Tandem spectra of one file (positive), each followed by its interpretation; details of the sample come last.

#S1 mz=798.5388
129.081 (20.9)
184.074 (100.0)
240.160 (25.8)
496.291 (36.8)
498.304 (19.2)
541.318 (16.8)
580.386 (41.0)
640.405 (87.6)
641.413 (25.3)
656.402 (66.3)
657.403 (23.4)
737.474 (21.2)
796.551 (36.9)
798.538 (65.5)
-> Unassigned. Eluted at 9.9 min.

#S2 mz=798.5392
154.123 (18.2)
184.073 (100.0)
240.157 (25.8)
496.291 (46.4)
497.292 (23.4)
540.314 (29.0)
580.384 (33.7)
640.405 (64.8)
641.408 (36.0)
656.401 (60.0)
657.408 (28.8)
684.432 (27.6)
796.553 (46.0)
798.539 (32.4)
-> Small ions: 154.123 C9H16NO+. Eluted at 10.0 min.

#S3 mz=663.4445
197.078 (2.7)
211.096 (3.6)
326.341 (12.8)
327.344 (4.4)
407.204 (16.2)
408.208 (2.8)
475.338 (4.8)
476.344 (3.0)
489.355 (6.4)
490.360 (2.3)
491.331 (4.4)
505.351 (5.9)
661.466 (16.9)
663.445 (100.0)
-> Unknown. Eluted at 10.0 min.

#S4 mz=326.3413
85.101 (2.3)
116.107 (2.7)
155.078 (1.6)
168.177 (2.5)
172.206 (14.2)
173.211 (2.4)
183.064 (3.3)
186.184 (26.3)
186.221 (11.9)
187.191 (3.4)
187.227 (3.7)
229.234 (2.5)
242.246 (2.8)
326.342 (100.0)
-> Best ion formula, uncertain: C21H44NO+. This scan alone may not settle the call. (p = 0.73). Eluted at 10.0 min.

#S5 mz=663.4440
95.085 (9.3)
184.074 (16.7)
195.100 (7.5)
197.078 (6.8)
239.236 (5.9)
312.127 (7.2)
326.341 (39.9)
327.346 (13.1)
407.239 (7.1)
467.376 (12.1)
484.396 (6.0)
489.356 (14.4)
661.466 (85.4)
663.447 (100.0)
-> Small ions: 95.085 C7H11+. Eluted at 10.0 min.

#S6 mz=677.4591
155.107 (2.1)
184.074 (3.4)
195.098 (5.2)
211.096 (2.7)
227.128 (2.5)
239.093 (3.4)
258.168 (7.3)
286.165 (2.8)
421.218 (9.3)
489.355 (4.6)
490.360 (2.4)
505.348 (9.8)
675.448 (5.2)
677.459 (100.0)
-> Small ions: 155.107 C9H15O2+. Eluted at 10.0 min.

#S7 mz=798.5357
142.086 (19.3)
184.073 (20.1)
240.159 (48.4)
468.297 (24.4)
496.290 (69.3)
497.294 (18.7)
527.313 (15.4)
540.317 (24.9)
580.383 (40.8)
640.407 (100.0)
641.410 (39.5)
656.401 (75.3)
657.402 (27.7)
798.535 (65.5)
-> Unknown. Eluted at 10.1 min.

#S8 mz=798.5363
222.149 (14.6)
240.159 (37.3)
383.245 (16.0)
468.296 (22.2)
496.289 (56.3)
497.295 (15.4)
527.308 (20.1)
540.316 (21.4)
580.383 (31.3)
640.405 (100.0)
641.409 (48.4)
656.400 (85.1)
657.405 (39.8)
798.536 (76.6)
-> Unassigned. Eluted at 10.1 min.

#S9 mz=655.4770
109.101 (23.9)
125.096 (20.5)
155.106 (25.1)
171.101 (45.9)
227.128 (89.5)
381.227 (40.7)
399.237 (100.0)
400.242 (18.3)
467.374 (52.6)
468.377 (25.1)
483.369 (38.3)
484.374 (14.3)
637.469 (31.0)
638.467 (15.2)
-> Precursor loses H2O to 637.469. Main product ions: 467.374 C28H51O5+, 399.237 C21H35O7+, 227.128 C12H19O4+. Best ion formula, uncertain: C37H67O9+. Eluted at 10.1 min.

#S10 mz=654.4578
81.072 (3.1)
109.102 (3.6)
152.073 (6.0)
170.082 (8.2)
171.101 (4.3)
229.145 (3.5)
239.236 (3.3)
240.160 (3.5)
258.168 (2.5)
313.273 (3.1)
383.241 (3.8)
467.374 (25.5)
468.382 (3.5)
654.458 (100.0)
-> Small ions: 170.082 C8H12NO3+, 109.102 C8H13+. Eluted at 10.2 min.

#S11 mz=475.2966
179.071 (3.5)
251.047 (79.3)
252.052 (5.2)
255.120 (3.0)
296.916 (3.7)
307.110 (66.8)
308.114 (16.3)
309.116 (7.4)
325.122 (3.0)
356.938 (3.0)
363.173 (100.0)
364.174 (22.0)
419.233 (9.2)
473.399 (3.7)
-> C28H44O4P+; most likely C28H43O4P as [M+H]+. No structure assigned. Likely class: Organic phosphoric acids and derivatives. (p = 0.88). Eluted at 10.2 min.
Possible structures for C28H43O4P [M+H]+ (probability): bis(2,4-ditert-butylphenyl) hydrogen phosphate, CC(C)(C)c1ccc(OP(=O)(O)Oc2ccc(C(C)(C)C)cc2C(C)(C)C)c(C(C)(C)C)c1 0.30; bis(2,6-ditert-butylphenyl) hydrogen phosphate, CC(C)(C)c1cccc(C(C)(C)C)c1OP(=O)(O)Oc1c(C(C)(C)C)cccc1C(C)(C)C 0.07; CC(C)(C)CC(C)(C)c1ccc(OP(=O)(O)Oc2ccc(C(C)(C)CC(C)(C)C)cc2)cc1 0.04; bis(3,5-ditert-butylphenyl) hydrogen phosphate, CC(C)(C)c1cc(OP(=O)(O)Oc2cc(C(C)(C)C)cc(C(C)(C)C)c2)cc(C(C)(C)C)c1 0.03; none of these 0.56

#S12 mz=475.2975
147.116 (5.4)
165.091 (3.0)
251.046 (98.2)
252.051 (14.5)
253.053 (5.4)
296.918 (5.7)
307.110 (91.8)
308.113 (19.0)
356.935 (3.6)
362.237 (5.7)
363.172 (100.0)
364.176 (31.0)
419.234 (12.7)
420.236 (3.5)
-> Precursor loses C4H8 to 419.234. C28H44O4P+; most likely C28H43O4P as [M+H]+. No structure assigned. (p = 0.89). Eluted at 10.2 min.
Possible structures for C28H43O4P [M+H]+ (probability): bis(2,4-ditert-butylphenyl) hydrogen phosphate, CC(C)(C)c1ccc(OP(=O)(O)Oc2ccc(C(C)(C)C)cc2C(C)(C)C)c(C(C)(C)C)c1 0.30; bis(2,6-ditert-butylphenyl) hydrogen phosphate, CC(C)(C)c1cccc(C(C)(C)C)c1OP(=O)(O)Oc1c(C(C)(C)C)cccc1C(C)(C)C 0.07; CC(C)(C)CC(C)(C)c1ccc(OP(=O)(O)Oc2ccc(C(C)(C)CC(C)(C)C)cc2)cc1 0.04; bis(3,5-ditert-butylphenyl) hydrogen phosphate, CC(C)(C)c1cc(OP(=O)(O)Oc2cc(C(C)(C)C)cc(C(C)(C)C)c2)cc(C(C)(C)C)c1 0.03; none of these 0.56

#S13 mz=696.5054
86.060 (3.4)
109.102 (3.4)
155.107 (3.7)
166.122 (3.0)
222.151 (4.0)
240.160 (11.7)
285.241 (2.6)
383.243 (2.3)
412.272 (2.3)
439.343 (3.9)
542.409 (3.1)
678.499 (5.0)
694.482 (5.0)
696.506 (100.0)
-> Best ion formula, uncertain: C39H70NO9+. This scan alone may not settle the call. (p = 0.69). Eluted at 10.3 min.

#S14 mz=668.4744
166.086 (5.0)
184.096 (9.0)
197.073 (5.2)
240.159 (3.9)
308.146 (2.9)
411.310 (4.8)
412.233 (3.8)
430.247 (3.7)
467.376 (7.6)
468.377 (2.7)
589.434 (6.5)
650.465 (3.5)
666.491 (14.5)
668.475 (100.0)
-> Precursor loses H2O to 650.465. Eluted at 10.3 min.

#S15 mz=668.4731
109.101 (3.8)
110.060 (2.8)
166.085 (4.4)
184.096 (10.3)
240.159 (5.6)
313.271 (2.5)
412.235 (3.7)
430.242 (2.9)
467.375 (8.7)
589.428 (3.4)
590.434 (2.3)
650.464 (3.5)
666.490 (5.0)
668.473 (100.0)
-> Precursor loses H2O to 650.464. Small ions: 110.060 C6H8NO+, 109.101 C8H13+. Eluted at 10.3 min.

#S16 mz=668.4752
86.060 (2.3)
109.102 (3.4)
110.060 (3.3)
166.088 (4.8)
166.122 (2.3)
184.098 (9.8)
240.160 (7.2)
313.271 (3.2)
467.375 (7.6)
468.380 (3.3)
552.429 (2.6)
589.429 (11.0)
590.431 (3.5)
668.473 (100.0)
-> Small ions: 110.060 C6H8NO+, 109.102 C8H13+, 86.060 C4H8NO+. Eluted at 10.3 min.

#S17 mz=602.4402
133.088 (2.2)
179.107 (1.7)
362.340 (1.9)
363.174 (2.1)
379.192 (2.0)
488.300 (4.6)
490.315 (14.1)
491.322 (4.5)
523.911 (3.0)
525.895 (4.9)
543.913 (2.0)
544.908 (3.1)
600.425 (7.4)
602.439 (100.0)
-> Best ion formula, uncertain: C34H61NNaO6+. This scan alone may not settle the call. (p = 0.75). Eluted at 10.3 min.

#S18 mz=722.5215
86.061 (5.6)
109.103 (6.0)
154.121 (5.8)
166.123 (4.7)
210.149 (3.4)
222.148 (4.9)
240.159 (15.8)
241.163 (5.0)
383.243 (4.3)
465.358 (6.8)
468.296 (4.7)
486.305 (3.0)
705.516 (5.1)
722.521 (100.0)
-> Small ions: 166.123 C10H16NO+, 86.061 C4H8NO+. Eluted at 10.3 min.

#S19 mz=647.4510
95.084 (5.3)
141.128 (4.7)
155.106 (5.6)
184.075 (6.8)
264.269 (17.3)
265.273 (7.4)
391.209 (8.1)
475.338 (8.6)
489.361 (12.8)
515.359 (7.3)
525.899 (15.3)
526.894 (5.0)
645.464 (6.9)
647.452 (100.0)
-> Small ions: 141.128 C9H17O+. Eluted at 10.4 min.

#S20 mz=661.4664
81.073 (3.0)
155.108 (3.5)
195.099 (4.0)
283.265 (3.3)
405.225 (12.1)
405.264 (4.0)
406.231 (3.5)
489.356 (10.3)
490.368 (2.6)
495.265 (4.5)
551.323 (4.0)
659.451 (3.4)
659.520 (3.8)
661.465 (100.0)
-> Best ion formula, uncertain: C37H66NaO8+. This scan alone may not settle the call. Eluted at 10.4 min.

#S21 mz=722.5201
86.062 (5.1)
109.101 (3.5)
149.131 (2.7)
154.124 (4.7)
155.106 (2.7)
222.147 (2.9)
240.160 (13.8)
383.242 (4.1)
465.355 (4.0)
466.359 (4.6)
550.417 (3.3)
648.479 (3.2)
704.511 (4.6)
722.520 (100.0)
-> Precursor loses H2O to 704.511. Small ions: 109.101 C8H13+. Eluted at 10.4 min.

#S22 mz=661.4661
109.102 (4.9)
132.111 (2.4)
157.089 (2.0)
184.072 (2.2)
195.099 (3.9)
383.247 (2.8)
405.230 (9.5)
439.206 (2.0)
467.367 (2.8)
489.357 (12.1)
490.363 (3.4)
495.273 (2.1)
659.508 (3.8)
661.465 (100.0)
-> Best ion formula, uncertain: C37H66NaO8+. This scan alone may not settle the call. Eluted at 10.4 min.

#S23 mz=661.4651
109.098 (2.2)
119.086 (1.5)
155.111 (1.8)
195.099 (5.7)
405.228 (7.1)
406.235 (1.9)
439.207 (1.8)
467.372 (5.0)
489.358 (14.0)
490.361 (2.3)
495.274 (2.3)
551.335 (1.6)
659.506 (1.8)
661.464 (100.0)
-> Best ion formula, uncertain: C37H66NaO8+. (p = 0.52). Eluted at 10.4 min.

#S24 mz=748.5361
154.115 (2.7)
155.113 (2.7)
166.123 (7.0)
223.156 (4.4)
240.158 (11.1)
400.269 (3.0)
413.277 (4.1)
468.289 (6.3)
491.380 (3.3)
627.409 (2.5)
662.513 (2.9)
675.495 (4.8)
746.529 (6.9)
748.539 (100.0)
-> Small ions: 166.123 C10H16NO+. Eluted at 10.4 min.

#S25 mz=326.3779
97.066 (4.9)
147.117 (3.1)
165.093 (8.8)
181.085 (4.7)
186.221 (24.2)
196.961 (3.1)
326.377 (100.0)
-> Tentatively Didecyl-dimethylammonium, CCCCCCCCCC[N+](C)(C)CCCCCCCCCC or a related isomer (C22H48N, [M]+). Eluted at 10.5 min.

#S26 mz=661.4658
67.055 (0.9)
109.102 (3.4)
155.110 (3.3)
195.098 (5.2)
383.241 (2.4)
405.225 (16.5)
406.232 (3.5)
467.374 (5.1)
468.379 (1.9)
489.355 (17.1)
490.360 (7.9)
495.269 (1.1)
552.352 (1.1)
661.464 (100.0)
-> Fragment formulas: 467.374 C28H51O5+, 405.225 C21H34NaO6+, 195.098 C9H16NaO3+, 109.102 C8H13+. Best ion formula, uncertain: C37H66NaO8+. Eluted at 10.5 min.

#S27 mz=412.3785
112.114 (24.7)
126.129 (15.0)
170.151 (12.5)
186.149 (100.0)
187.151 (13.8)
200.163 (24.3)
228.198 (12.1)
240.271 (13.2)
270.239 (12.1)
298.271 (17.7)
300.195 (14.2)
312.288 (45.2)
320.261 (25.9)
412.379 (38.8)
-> Assigned ions: 312.288 C19H38NO2+, 186.149 C10H20NO2+. Best ion formula, uncertain: C25H50NO3+. (p = 0.59). Eluted at 10.5 min.

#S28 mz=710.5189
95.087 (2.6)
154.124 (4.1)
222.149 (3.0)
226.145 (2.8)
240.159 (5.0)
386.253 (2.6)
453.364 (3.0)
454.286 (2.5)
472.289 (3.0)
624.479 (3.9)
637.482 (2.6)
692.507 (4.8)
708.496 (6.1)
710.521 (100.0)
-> Precursor loses H2O to 692.507. Small ions: 154.124 C9H16NO+. Eluted at 10.5 min.

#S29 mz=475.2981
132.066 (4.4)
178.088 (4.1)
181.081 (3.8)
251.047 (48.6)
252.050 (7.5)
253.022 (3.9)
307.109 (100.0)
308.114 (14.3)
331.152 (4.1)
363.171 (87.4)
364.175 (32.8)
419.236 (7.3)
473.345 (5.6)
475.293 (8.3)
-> C28H44O4P+; most likely C28H43O4P as [M+H]+. No structure assigned. Likely class: Organic phosphoric acids and derivatives. (p = 0.89). Eluted at 10.5 min.
Possible structures for C28H43O4P [M+H]+ (probability): bis(2,4-ditert-butylphenyl) hydrogen phosphate, CC(C)(C)c1ccc(OP(=O)(O)Oc2ccc(C(C)(C)C)cc2C(C)(C)C)c(C(C)(C)C)c1 0.30; bis(2,6-ditert-butylphenyl) hydrogen phosphate, CC(C)(C)c1cccc(C(C)(C)C)c1OP(=O)(O)Oc1c(C(C)(C)C)cccc1C(C)(C)C 0.07; CC(C)(C)CC(C)(C)c1ccc(OP(=O)(O)Oc2ccc(C(C)(C)CC(C)(C)C)cc2)cc1 0.04; bis(3,5-ditert-butylphenyl) hydrogen phosphate, CC(C)(C)c1cc(OP(=O)(O)Oc2cc(C(C)(C)C)cc(C(C)(C)C)c2)cc(C(C)(C)C)c1 0.03; none of these 0.56

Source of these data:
Acquired on: impact
Sample metadata: time: 72 h; medium: Soothill artificial sputum medium; setting: static 24-well plate, 37 C; run type: medium control
Data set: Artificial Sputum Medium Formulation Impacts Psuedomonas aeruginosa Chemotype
Tags: artificial sputum medium, ASM, Biofilm
